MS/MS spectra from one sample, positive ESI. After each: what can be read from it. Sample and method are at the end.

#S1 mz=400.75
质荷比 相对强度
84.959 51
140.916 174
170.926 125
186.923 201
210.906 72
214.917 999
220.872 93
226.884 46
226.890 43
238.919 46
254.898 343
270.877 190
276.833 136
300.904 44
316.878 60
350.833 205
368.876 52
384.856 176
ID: Likely inorganic or metal-containing ion. Confidence 0.80. RT 93 s.

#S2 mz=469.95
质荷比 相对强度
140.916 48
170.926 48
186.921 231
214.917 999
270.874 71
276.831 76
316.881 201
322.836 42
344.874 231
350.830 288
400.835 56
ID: Likely inorganic or metal-containing ion. Confidence 0.80. RT 93 s.

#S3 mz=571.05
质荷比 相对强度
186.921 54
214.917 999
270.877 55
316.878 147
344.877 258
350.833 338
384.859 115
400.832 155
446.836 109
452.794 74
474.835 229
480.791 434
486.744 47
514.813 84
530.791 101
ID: Likely inorganic or metal-containing ion. Confidence 0.80. RT 93 s.

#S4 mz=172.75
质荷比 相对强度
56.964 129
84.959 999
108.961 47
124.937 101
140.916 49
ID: Likely inorganic or metal-containing ion. Confidence 0.80. RT 94 s.

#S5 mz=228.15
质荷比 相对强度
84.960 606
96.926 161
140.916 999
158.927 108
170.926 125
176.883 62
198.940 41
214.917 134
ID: Likely inorganic or metal-containing ion. Confidence 0.80. RT 94 s.

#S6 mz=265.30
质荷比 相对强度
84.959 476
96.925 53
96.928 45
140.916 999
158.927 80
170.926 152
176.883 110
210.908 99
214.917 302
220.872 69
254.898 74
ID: Likely inorganic or metal-containing ion. Confidence 0.80. RT 94 s.

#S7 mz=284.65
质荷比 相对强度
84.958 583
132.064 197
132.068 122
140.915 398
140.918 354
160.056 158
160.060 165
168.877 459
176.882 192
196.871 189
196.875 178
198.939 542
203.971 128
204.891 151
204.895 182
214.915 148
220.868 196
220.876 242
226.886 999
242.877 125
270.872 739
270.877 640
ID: Likely inorganic or metal-containing ion. Confidence 0.80. RT 94 s.

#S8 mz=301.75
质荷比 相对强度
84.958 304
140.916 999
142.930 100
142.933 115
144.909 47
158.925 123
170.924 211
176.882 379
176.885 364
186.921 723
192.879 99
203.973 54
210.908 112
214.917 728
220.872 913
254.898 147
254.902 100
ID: Likely inorganic or metal-containing ion. Confidence 0.80. RT 94 s.

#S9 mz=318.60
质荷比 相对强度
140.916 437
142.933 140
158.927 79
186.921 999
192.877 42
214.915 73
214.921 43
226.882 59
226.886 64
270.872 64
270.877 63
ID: Likely inorganic or metal-containing ion. Confidence 0.80. RT 94 s.

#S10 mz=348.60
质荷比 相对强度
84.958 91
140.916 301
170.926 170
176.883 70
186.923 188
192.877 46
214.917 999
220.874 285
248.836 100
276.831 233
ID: Likely inorganic or metal-containing ion. Confidence 0.80. RT 94 s.

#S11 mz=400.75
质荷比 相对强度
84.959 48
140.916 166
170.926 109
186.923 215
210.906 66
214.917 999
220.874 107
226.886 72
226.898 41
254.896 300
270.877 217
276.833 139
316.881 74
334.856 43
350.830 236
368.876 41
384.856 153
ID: Likely inorganic or metal-containing ion. Confidence 0.80. RT 94 s.

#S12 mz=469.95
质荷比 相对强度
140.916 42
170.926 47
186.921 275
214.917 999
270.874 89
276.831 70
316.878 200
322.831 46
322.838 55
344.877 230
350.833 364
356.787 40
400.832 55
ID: Likely inorganic or metal-containing ion. Confidence 0.80. RT 94 s.

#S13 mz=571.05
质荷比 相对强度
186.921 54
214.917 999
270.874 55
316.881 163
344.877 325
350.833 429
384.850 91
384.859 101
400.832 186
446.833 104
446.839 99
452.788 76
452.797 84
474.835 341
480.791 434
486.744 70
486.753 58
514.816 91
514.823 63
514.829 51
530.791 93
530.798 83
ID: Likely inorganic or metal-containing ion. Confidence 0.80. RT 94 s.

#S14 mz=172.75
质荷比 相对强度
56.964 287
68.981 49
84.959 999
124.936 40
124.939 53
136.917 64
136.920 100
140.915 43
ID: Likely inorganic or metal-containing ion. Confidence 0.80. RT 94 s.

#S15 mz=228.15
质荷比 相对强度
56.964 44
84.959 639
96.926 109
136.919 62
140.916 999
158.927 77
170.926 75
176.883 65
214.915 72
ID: Likely inorganic or metal-containing ion. Confidence 0.80. RT 94 s.

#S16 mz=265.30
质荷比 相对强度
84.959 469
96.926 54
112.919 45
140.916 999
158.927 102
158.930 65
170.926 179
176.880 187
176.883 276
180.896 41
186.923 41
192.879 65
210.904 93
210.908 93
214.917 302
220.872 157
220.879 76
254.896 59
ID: Likely inorganic or metal-containing ion. Confidence 0.80. RT 94 s.

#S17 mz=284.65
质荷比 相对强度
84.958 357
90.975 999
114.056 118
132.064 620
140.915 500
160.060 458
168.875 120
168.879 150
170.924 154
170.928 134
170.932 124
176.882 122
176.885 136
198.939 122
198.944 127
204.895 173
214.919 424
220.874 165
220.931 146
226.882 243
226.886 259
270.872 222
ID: Likely inorganic or metal-containing ion. Confidence 0.65. RT 95 s.

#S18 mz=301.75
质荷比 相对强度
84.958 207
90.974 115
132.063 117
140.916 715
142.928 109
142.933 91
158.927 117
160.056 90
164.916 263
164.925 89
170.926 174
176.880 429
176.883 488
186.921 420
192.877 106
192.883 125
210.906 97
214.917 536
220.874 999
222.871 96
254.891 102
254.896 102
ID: Likely inorganic or metal-containing ion. Confidence 0.80. RT 95 s.

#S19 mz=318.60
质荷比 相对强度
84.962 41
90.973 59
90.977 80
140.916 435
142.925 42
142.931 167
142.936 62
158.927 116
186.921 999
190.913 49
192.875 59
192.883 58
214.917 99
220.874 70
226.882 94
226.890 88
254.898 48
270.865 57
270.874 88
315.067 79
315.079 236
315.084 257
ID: Likely inorganic or metal-containing ion. Confidence 0.80. RT 95 s.

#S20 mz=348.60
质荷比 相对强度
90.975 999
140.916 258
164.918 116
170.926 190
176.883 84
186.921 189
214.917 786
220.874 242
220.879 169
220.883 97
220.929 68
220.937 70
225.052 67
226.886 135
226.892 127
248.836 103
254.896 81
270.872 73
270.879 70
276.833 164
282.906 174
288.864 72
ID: Likely inorganic or metal-containing ion. Confidence 0.80. RT 95 s.

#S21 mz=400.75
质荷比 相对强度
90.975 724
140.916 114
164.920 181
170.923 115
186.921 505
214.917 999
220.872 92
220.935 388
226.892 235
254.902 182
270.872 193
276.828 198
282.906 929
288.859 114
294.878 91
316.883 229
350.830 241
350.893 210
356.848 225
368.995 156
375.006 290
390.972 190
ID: Likely inorganic or metal-containing ion. Confidence 0.80. RT 95 s.

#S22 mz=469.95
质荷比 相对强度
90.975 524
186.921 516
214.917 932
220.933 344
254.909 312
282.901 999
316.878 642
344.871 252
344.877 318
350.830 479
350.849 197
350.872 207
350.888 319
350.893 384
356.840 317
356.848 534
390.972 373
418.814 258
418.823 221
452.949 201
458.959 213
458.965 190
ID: Likely inorganic or metal-containing ion. Confidence 0.80. RT 95 s.

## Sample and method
Source given for the study: Water
Preparation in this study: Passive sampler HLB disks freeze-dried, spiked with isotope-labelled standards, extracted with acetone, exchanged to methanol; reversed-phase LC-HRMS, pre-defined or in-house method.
Material: river water passive sampler extract
Method: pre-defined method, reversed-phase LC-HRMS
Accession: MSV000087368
